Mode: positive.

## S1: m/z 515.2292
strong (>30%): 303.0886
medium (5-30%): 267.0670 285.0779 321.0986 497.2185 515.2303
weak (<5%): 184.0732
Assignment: Ranked ion formulas (unconfirmed): C29H31N4O5+ (score 0.16, explains 89%). Mass differences fit H2O to 497.2185. Retention 801 s.

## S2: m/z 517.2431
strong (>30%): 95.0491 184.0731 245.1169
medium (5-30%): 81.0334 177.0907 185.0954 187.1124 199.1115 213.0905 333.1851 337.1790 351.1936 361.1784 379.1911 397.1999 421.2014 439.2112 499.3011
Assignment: Mass differences fit C6H12O6 to 337.1790. Fragments with one fitting formula: 95.0491 C6H7O+, 81.0334 C5H5O+. Retention 805 s.

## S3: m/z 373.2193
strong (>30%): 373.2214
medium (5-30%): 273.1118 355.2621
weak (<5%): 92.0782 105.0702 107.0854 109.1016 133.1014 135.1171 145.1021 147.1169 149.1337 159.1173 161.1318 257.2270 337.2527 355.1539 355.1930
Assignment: Fragments with one fitting formula: 161.1318 C12H17+, 159.1173 C12H15+, 147.1169 C11H15+, 135.1171 C10H15+, 133.1014 C10H13+, 109.1016 C8H13+, 107.0854 C8H11+, 105.0702 C8H9+. Retention 809 s.

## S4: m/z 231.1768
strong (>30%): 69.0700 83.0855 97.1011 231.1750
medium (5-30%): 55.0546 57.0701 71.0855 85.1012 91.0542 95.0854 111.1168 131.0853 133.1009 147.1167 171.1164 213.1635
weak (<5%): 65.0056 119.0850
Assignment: Ranked ion formulas (unconfirmed): C13H27OS+ (score 0.29, explains 72%). Fragments with one fitting formula: 111.1168 C8H15+, 97.1011 C7H13+, 85.1012 C6H13+, 83.0855 C6H11+, 71.0855 C5H11+, 69.0700 C5H9+, 57.0701 C4H9+, 55.0546 C4H7+. Retention 795 s.

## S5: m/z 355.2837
strong (>30%): 67.0544 [C5H7+] 71.0856 [C5H11+] 81.0698 [C6H9+] 95.0855 [C7H11+] 99.0805 [C6H11O+] 107.0856 [C8H11+] 109.1013 [C8H13+] 121.1009 [C9H13+] 133.1011 [C10H13+] 135.1169 [C10H15+] 145.1013 [C11H13+] 159.1165 [C12H15+] 161.1324 [C12H17+] 185.1326 [C14H17+] 187.1481 [C14H19+] 213.1632 337.2502
medium (5-30%): 93.0697 [C7H9+]
Assignment: Ion formula probably C21H39O4+. Retention 814 s.

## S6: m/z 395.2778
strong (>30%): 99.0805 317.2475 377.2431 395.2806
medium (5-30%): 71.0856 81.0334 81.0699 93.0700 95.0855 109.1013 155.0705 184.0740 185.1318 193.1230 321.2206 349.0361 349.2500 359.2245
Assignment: Fragments with one fitting formula: 155.0705 C8H11O3+, 109.1013 C8H13+, 99.0805 C6H11O+, 95.0855 C7H11+, 93.0700 C7H9+, 81.0699 C6H9+, 81.0334 C5H5O+, 71.0856 C5H11+. Retention 802 s.

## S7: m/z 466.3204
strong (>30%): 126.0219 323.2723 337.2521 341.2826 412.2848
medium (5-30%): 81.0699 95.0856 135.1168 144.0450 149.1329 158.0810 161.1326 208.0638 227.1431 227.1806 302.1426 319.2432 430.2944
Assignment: Fragments with one fitting formula: 161.1326 C12H17+, 158.0810 C7H12NO3+, 149.1329 C11H17+, 135.1168 C10H15+, 95.0856 C7H11+, 81.0699 C6H9+. Retention 797 s.

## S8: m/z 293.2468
strong (>30%): 81.0697 [C6H9+] 95.0855 [C7H11+] 109.1009 [C8H13+] 121.1011 [C9H13+] 168.1020 275.2027 293.2477 [precursor]
medium (5-30%): 67.0543 [C5H7+] 83.0854 [C6H11+] 93.0699 [C7H9+] 107.0857 [C8H11+] 119.0855 [C9H11+] 123.1171 [C9H15+] 133.1015 [C10H13+] 135.1163 [C10H15+] 147.1167 [C11H15+] 151.1117 [C10H15O+] 275.2332
Assignment: Composition C19H33O2+; not identified further. Retention 795 s.

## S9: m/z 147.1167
strong (>30%): 105.0699 [C8H9+ loss of C3H6] 119.0855 [C9H11+ loss of C2H4] 123.9643 147.1168 [precursor]
medium (5-30%): 64.9274 91.0542 [C7H7+ loss of C4H8] 124.0149
weak (<5%): 105.9537 129.0699
Assignment: Ion formula probably C11H15+. Retention 791 s.

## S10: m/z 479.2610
strong (>30%): 433.2558 [C23H38NaO6+ loss of CH2O2] 479.2605 [precursor]
medium (5-30%): 331.2237 [C19H32NaO3+] 377.2296 [C20H34NaO5+]
weak (<5%): 184.0734 287.2011 [C19H27O2+] 355.2236 [C21H32NaO3+] 373.2354 [C21H34NaO4+] 419.2392 [C22H36NaO6+ loss of C2H4O2]
Assignment: Ion formula probably C24H40NaO8+. Retention 813 s.

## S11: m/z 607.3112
strong (>30%): 168.1020 [C9H14NO2+] 289.1544 [C16H21N2O3+] 293.1859 [C16H25N2O3+]
medium (5-30%): 150.0912 [C9H12NO+] 229.1335 [C14H17N2O+] 271.1438 [C16H19N2O2+] 273.1235 [C15H17N2O3+] 275.1741 607.3071 [precursor]
weak (<5%): 184.0733
Assignment: Ion formula probably C33H43N4O7+. Likely class: Tetrapyrroles and derivatives. Retention 808 s.

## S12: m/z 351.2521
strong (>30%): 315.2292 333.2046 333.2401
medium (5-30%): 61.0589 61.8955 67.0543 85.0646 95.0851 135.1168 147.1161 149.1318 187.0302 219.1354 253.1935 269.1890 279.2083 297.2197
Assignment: C21H35O4+; most likely C21H34O4 as [M+H]+. No structure assigned. Retention 795 s.

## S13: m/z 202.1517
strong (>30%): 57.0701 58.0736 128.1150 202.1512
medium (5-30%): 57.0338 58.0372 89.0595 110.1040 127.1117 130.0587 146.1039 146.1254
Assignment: Composition C11H21O3+; not identified further. What was isolated is the M+1 isotope of that ion. Retention 814 s.

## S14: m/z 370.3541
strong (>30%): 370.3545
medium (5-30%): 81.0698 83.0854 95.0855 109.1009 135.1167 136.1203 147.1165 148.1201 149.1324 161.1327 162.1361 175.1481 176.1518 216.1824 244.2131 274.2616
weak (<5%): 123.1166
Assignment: Ion formula probably C27H45+. What was isolated is the M+1 isotope of that ion. Retention 796 s.

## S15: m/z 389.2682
strong (>30%): 335.2360 [C24H31O+ loss of 3 H2O] 353.2472 [C24H33O2+ loss of 2 H2O] 371.2576 [C24H35O3+ loss of H2O] 389.2721 [precursor]
medium (5-30%): 81.0699 [C6H9+] 95.0854 [C7H11+] 107.0856 [C8H11+] 135.1166 [C10H15+] 159.1167 [C12H15+] 173.1328 [C13H17+] 211.1485 [C16H19+] 225.1638 [C17H21+] 227.1438 [C16H19O+] 229.1578 [C16H21O+] 245.1535 [C16H21O2+] 317.2255 [C24H29+ loss of H8O4] 325.2516 [C23H33O+ loss of CH2O2 + H2O] 329.2082
Assignment: Composition C24H37O4+; not identified further. A better scan would help confirm this. Retention 793 s.

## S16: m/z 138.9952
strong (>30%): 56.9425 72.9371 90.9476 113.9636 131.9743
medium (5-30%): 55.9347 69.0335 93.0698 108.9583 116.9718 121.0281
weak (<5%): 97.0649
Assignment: Reads as inorganic or metal-containing ion. Retention 806 s.

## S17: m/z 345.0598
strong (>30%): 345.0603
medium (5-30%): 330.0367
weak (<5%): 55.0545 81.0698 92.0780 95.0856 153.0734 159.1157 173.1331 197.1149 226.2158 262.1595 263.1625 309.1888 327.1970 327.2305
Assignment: Ranked ion formulas (unconfirmed): C17H13O8+ (score 0.63, explains 41%). If right, neutral C17H12O8, [M+H]+. Fragments with one fitting formula: 95.0856 C7H11+, 81.0698 C6H9+. Retention 808 s.

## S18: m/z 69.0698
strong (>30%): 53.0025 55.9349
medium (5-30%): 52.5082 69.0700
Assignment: Ion formula probably C5H9+. Retention 798 s.

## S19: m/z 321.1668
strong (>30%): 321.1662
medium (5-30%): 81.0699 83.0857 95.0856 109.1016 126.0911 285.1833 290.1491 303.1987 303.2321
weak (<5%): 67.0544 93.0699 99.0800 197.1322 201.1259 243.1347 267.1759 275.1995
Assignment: Ion formula probably C13H25N2O7+. The call may need more than this one scan. Retention 814 s.

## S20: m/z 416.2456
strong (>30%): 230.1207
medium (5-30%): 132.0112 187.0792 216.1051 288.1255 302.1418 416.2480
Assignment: Ranked ion formulas (unconfirmed): C21H38NO5S+ (score 0.89, explains 82%). If right, neutral C21H37NO5S, [M+H]+. If C21H38NO5S+: peaks explained: 302.1418 C14H24NO4S+, 288.1255 C13H22NO4S+, 230.1207 C11H20NO2S+, 216.1051 C10H18NO2S+, 187.0792 C9H15O2S+, 132.0112 C4H6NO2S+. Retention 790 s.

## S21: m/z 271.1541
strong (>30%): 153.0909 [C9H13O2+] 169.0860 [C9H13O3+] 197.0807 [C10H13O4+ loss of C4H10O] 225.1478 [C13H21O3+ loss of CH2O2] 230.2480 253.1950
medium (5-30%): 57.0701 [C4H9+] 83.0856 [C6H11+] 95.0856 [C7H11+] 107.0854 [C8H11+] 143.0855 [C11H11+] 159.1174 [C12H15+] 161.1321 [C12H17+] 167.1065 [C10H15O2+] 169.1005 [C13H13+] 179.0702 213.1641 235.1481
Assignment: C14H23O5+; most likely C14H22O5 as [M+H]+. No structure assigned. Retention 812 s.

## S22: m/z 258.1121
strong (>30%): 258.1123 [precursor]
medium (5-30%): 226.0858 [C14H12NO2+ loss of CH4O] 230.1172 [C14H16NO2+ loss of CO] 240.1958
weak (<5%): 85.0793 86.0159 104.1069 118.0806 162.0541 [C9H8NO2+ loss of C6H8O] 202.1221 [C13H16NO+ loss of C2O2] 240.7504
Assignment: C15H16NO3+; most likely C15H15NO3 as [M+H]+. No structure assigned. Retention 809 s.
Possible structures for C15H15NO3 [M+H]+ (probability): 11% 3-(3-formyl-2,5-dimethylpyrrol-1-yl)-4-methylbenzoic acid, Cc1ccc(C(=O)O)cc1-n1c(C)cc(C=O)c1C; 89% not listed

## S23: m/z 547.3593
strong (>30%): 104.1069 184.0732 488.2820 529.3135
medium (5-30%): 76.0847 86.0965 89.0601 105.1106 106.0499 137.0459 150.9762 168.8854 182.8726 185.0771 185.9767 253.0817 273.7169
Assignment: Tentatively the lipid LPC 20:3 (C28H52NO7P, [M+H]+). What was isolated is the M+1 isotope of that ion. Retention 813 s.

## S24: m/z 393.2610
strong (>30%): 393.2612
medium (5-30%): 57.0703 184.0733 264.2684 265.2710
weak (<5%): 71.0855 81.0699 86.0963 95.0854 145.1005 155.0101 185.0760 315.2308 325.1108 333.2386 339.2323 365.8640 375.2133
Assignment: Fragments with one fitting formula: 95.0854 C7H11+, 86.0963 C5H12N+, 81.0699 C6H9+, 71.0855 C5H11+, 57.0703 C4H9+. Retention 804 s.

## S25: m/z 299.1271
strong (>30%): 107.0490 [C7H7O+] 133.0647 [C9H9O+] 281.2256
medium (5-30%): 95.0853 [C7H11+] 107.0853 [C8H11+] 131.0855 [C10H11+] 145.1015 [C11H13+] 159.1166 [C12H15+] 173.1322 185.1322 [C14H17+] 187.1478 193.0488 [C10H9O4+] 201.1266 [C14H17O+ loss of C4H2O3] 211.1475 [C16H19+ loss of C2O4] 229.1581 263.1062 [C18H15O2+ loss of 2 H2O] 281.1171 [C18H17O3+ loss of H2O] 299.1264 [precursor]
Assignment: Tentatively Enterolactone, O=C1OCC(Cc2cccc(O)c2)C1Cc1cccc(O)c1 (C18H18O4, [M+H]+). A better scan would help confirm this. Retention 794 s.
Possible structures for C18H18O4 [M+H]+ (probability): 68% Enterolactone, O=C1OCC(Cc2cccc(O)c2)C1Cc1cccc(O)c1; 32% not listed

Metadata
Sample origin: Homo sapiens
Preparation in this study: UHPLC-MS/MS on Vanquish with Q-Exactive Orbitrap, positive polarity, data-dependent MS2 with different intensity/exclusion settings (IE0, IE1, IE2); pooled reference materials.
Run details: treatment: omnivore diet; extract: lyophilized; method: LC-MS/MS positive, data-dependent MS2 setting IE1; material: stool
Dataset: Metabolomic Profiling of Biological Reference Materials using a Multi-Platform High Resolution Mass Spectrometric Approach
